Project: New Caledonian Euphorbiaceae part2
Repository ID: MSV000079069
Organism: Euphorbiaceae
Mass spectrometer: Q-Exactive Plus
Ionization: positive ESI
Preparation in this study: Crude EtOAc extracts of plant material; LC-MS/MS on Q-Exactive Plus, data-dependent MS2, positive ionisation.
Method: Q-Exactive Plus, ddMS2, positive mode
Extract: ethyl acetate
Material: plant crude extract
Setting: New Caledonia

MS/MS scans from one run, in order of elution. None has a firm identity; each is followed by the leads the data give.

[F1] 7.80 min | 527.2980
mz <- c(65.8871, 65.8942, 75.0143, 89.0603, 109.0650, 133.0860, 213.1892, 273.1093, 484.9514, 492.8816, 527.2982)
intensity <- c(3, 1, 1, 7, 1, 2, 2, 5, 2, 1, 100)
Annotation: Small ions: 133.0860 C6H13O3+, 109.0650 C7H9O+, 89.0603 C4H9O2+. Often a marker: 133.0860 (polyethylene glycol unit), 89.0603 (polyethylene glycol unit); isomers are possible.

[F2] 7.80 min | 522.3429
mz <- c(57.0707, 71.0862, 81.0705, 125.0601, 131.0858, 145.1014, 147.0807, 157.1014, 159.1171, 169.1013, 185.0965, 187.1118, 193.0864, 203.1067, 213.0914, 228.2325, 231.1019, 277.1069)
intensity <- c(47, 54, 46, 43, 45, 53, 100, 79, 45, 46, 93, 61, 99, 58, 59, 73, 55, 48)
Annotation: Small ions: 169.1013 C13H13+, 159.1171 C12H15+, 157.1014 C12H13+, 145.1014 C11H13+, 131.0858 C10H11+, 125.0601 C7H9O2+, 81.0705 C6H9+.

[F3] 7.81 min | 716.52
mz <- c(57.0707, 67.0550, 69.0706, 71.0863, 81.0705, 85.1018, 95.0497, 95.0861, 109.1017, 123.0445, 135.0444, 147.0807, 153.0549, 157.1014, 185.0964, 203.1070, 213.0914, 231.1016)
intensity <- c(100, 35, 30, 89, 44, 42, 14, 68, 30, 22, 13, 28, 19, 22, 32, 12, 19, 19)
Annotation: Small ions: 157.1014 C12H13+, 153.0549 C8H9O3+, 123.0445 C7H7O2+, 109.1017 C8H13+, 95.0861 C7H11+, 95.0497 C6H7O+, 85.1018 C6H13+, 81.0705 C6H9+.

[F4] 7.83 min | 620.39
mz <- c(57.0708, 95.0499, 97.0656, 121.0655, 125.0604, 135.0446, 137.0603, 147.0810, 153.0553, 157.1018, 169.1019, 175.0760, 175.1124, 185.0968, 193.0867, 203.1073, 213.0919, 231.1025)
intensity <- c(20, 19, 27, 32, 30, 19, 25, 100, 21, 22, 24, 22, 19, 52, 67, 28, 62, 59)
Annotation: Small ions: 169.1019 C13H13+, 157.1018 C12H13+, 153.0553 C8H9O3+, 137.0603 C8H9O2+, 125.0604 C7H9O2+, 121.0655 C8H9O+.

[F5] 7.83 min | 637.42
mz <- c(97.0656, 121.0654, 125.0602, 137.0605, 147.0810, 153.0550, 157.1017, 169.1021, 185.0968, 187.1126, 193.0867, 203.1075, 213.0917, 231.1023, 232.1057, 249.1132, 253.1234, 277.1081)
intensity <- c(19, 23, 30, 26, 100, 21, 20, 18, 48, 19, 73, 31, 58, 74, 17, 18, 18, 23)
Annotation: Small ions: 157.1017 C12H13+, 153.0550 C8H9O3+, 137.0605 C8H9O2+, 125.0602 C7H9O2+, 121.0654 C8H9O+.

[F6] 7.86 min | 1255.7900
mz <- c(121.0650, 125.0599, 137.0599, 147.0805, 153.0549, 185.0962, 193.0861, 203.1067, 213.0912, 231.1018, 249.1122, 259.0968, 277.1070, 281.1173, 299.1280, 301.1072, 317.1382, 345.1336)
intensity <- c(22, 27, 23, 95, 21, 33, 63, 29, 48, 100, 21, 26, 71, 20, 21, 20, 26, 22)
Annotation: Small ions: 153.0549 C8H9O3+, 147.0805 C10H11O+, 125.0599 C7H9O2+, 121.0650 C8H9O+.

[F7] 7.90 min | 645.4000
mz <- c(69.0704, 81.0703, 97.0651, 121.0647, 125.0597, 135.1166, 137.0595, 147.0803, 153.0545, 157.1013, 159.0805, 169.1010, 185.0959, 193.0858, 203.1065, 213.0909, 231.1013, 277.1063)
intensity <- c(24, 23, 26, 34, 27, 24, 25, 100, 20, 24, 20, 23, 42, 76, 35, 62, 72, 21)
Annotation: Small ions: 159.0805 C11H11O+, 157.1013 C12H13+, 125.0597 C7H9O2+, 121.0647 C8H9O+, 97.0651 C6H9O+, 81.0703 C6H9+, 69.0704 C5H9+.

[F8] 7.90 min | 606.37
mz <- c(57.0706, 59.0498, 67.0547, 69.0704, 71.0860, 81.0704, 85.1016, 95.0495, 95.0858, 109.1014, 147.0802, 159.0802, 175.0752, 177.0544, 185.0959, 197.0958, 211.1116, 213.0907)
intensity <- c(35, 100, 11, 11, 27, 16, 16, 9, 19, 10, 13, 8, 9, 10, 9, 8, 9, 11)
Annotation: Small ions: 109.1014 C8H13+, 95.0858 C7H11+, 95.0495 C6H7O+, 85.1016 C6H13+, 81.0704 C6H9+, 71.0860 C5H11+, 69.0704 C5H9+, 67.0547 C5H7+.

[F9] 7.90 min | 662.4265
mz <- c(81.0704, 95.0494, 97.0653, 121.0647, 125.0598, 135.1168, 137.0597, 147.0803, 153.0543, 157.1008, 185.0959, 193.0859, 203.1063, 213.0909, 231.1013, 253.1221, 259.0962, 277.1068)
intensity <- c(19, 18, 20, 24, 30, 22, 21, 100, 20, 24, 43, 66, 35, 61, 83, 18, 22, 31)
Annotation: Small ions: 135.1168 C10H15+, 125.0598 C7H9O2+, 121.0647 C8H9O+, 97.0653 C6H9O+, 95.0494 C6H7O+, 81.0704 C6H9+.

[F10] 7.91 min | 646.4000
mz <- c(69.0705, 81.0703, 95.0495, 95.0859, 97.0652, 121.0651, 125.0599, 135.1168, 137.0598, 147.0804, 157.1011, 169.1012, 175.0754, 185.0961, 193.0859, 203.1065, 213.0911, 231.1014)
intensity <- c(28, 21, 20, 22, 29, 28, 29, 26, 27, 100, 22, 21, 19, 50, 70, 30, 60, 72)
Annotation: Small ions: 169.1012 C13H13+, 157.1011 C12H13+, 147.0804 C10H11O+, 135.1168 C10H15+, 125.0599 C7H9O2+, 121.0651 C8H9O+, 97.0652 C6H9O+, 95.0859 C7H11+, 95.0495 C6H7O+, 81.0703 C6H9+, 69.0705 C5H9+.

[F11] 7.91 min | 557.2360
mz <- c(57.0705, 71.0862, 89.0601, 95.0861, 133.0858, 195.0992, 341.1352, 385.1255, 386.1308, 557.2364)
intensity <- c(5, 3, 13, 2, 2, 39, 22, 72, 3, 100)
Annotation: Small ions: 89.0601 C4H9O2+, 57.0705 C4H9+. Often a marker: 89.0601 (polyethylene glycol unit); isomers are possible.

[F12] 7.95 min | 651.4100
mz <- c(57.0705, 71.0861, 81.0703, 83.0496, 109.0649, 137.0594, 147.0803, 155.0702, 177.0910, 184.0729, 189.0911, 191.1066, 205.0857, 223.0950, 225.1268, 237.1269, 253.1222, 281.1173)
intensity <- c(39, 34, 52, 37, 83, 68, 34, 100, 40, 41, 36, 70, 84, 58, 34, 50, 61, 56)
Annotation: Small ions: 155.0702 C8H11O3+, 109.0649 C7H9O+, 83.0496 C5H7O+, 81.0703 C6H9+, 71.0861 C5H11+.

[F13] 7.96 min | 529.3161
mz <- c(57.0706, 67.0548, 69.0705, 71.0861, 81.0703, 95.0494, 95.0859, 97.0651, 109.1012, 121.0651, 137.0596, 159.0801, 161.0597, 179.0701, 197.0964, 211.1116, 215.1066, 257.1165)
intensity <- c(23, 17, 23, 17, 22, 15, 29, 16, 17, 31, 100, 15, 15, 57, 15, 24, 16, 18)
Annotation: Small ions: 121.0651 C8H9O+, 109.1012 C8H13+, 97.0651 C6H9O+, 95.0859 C7H11+, 95.0494 C6H7O+, 81.0703 C6H9+, 71.0861 C5H11+, 69.0705 C5H9+, 67.0548 C5H7+.

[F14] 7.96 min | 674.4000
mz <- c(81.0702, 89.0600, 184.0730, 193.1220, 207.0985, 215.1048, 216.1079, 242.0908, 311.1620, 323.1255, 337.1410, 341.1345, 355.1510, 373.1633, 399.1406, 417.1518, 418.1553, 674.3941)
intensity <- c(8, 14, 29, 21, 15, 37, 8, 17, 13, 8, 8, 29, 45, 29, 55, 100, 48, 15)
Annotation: Small ions: 89.0600 C4H9O2+, 81.0702 C6H9+.

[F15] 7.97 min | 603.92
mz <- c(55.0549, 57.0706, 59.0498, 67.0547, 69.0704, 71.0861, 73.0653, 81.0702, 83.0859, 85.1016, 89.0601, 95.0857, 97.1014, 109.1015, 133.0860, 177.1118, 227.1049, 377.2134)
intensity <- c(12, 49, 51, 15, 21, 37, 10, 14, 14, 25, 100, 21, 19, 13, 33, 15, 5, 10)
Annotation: Small ions: 133.0860 C6H13O3+, 109.1015 C8H13+, 97.1014 C7H13+, 95.0857 C7H11+, 89.0601 C4H9O2+, 85.1016 C6H13+, 83.0859 C6H11+, 81.0702 C6H9+, 73.0653 C4H9O+, 71.0861 C5H11+, 69.0704 C5H9+, 67.0547 C5H7+. Often a marker: 133.0860 (polyethylene glycol unit), 89.0601 (polyethylene glycol unit); isomers are possible.

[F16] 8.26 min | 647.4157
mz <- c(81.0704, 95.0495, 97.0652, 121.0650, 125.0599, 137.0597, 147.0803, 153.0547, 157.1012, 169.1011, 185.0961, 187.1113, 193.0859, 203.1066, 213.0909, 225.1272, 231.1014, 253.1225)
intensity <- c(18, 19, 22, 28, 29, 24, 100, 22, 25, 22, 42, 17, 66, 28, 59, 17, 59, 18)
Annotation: Small ions: 169.1011 C13H13+, 157.1012 C12H13+, 153.0547 C8H9O3+, 147.0803 C10H11O+, 125.0599 C7H9O2+, 121.0650 C8H9O+, 97.0652 C6H9O+, 95.0495 C6H7O+, 81.0704 C6H9+.

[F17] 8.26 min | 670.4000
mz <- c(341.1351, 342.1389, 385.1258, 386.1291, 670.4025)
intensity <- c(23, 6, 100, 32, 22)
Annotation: Ion C37H58NaO9+, likely [M+Na]+ of C37H58O9; structure open. The selected precursor is its M+1 isotope peak.

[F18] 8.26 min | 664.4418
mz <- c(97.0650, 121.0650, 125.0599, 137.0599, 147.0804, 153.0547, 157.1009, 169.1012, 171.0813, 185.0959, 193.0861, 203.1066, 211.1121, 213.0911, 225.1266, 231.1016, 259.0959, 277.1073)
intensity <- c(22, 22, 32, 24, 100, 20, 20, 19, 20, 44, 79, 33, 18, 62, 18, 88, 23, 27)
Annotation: Small ions: 169.1012 C13H13+, 153.0547 C8H9O3+, 147.0804 C10H11O+, 125.0599 C7H9O2+, 121.0650 C8H9O+, 97.0650 C6H9O+.

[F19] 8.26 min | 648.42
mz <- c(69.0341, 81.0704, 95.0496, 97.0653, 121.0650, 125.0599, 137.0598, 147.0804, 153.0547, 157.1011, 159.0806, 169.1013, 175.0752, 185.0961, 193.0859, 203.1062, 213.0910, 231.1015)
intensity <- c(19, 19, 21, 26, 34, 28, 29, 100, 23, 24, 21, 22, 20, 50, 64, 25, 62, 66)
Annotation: Small ions: 169.1013 C13H13+, 159.0806 C11H11O+, 157.1011 C12H13+, 153.0547 C8H9O3+, 147.0804 C10H11O+, 125.0599 C7H9O2+, 121.0650 C8H9O+, 97.0653 C6H9O+, 95.0496 C6H7O+, 81.0704 C6H9+, 69.0341 C4H5O+.

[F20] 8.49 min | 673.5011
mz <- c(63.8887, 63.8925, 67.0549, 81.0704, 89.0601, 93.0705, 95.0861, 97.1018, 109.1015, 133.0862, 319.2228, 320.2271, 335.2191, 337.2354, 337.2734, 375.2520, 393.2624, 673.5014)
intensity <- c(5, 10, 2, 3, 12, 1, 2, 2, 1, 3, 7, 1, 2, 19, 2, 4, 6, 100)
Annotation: Small ions: 133.0862 C6H13O3+, 109.1015 C8H13+, 97.1018 C7H13+, 95.0861 C7H11+, 93.0705 C7H9+, 89.0601 C4H9O2+, 81.0704 C6H9+. Often a marker: 133.0862 (polyethylene glycol unit), 89.0601 (polyethylene glycol unit); isomers are possible.

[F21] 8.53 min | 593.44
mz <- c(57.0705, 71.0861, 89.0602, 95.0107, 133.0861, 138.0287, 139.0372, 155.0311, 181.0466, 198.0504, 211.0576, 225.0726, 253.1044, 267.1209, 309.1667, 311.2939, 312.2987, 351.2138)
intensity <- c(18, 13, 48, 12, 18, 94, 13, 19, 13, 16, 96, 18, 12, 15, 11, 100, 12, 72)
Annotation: Small ions: 133.0861 C6H13O3+, 89.0602 C4H9O2+, 71.0861 C5H11+. Often a marker: 133.0861 (polyethylene glycol unit), 89.0602 (polyethylene glycol unit); isomers are possible.

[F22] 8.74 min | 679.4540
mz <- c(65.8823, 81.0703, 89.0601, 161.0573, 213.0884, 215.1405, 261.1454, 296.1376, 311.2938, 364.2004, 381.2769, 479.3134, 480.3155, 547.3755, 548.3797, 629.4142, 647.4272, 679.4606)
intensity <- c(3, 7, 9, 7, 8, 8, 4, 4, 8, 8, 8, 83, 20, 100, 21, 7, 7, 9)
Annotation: Small ions: 89.0601 C4H9O2+, 81.0703 C6H9+.

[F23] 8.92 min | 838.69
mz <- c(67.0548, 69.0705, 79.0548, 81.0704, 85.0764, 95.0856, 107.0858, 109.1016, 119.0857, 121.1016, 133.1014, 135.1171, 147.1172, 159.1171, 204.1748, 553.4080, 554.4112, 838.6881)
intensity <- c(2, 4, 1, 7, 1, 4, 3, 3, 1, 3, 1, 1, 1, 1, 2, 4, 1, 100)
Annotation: Small ions: 159.1171 C12H15+, 147.1172 C11H15+, 135.1171 C10H15+, 133.1014 C10H13+, 121.1016 C9H13+, 119.0857 C9H11+, 109.1016 C8H13+, 107.0858 C8H11+, 95.0856 C7H11+, 85.0764 C4H9N2+, 81.0704 C6H9+, 79.0548 C6H7+, 67.0548 C5H7+.

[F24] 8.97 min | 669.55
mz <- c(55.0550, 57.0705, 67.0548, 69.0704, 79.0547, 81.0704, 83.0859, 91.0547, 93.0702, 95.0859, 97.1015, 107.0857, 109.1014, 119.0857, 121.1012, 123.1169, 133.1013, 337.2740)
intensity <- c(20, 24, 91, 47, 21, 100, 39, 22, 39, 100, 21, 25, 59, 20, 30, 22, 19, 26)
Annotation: Best ion formula, uncertain: C39H74NO7+.

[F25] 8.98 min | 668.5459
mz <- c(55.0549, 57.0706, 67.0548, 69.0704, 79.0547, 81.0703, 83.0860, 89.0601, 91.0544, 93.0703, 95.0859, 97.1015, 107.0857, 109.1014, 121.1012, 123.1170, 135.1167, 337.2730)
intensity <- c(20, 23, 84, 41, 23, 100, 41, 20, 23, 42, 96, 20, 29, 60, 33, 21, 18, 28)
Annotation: Small ions: 123.1170 C9H15+, 121.1012 C9H13+, 109.1014 C8H13+, 107.0857 C8H11+, 97.1015 C7H13+, 95.0859 C7H11+, 93.0703 C7H9+, 91.0544 C7H7+, 89.0601 C4H9O2+, 83.0860 C6H11+, 81.0703 C6H9+, 79.0547 C6H7+, 69.0704 C5H9+, 67.0548 C5H7+. Often a marker: 91.0544 (benzyl or tropylium), 89.0601 (polyethylene glycol unit); isomers are possible.
